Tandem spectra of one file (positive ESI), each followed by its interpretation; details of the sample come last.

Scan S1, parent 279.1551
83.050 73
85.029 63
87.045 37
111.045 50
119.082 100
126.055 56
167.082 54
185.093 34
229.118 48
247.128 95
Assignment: Ion formula probably C11H23N2O6+. RT = 0.9 min.
Assigned peaks: 83.050 C5H7O+ (loss of C6H16N2O5); 85.029 C4H5O2+ (loss of C7H18N2O4); 87.045 C4H7O2+ (loss of C7H16N2O4); 111.045 C6H7O2+ (loss of C5H16N2O4); 119.082 C4H11N2O2+ (loss of C7H12O4); 126.055 C6H8NO2+ (loss of C5H15NO4); 167.082 C8H11N2O2+ (loss of C3H12O4); 185.093 C8H13N2O3+ (loss of C3H10O3); 229.118 C10H17N2O4+ (loss of CH6O2)

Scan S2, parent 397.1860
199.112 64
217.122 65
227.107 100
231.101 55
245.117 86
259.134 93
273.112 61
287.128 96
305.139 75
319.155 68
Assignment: C20H29O8+; most likely C20H28O8 as [M+H]+. No structure assigned. RT = 8.5 min.
Assigned peaks: 199.112 C14H15O+ (loss of C6H14O7); 217.122 C14H17O2+ (loss of C6H12O6); 245.117 C15H17O3+ (loss of C5H12O5); 259.134 C16H19O3+ (loss of C4H10O5); 287.128 C17H19O4+ (loss of C3H10O4); 305.139 C17H21O5+ (loss of C3H8O3); 319.155 C18H23O5+ (loss of C2H6O3)

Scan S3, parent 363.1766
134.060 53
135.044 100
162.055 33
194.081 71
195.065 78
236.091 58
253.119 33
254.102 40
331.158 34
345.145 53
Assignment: C15H27N2O8+; most likely C15H26N2O8 as [M+H]+. No structure assigned. RT = 3.1 min.
Assigned peaks: 134.060 C8H8NO+; 135.044 C8H7O2+; 162.055 C9H8NO2+; 194.081 C10H12NO3+ (loss of C5H15NO5); 195.065 C10H11O4+ (loss of C5H16N2O4); 253.119 C12H17N2O4+ (loss of C3H10O4); 345.145 C15H23NO8+•

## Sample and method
Source given for the study: environmental samples
Mass spectrometer: Q Exactive
Preparation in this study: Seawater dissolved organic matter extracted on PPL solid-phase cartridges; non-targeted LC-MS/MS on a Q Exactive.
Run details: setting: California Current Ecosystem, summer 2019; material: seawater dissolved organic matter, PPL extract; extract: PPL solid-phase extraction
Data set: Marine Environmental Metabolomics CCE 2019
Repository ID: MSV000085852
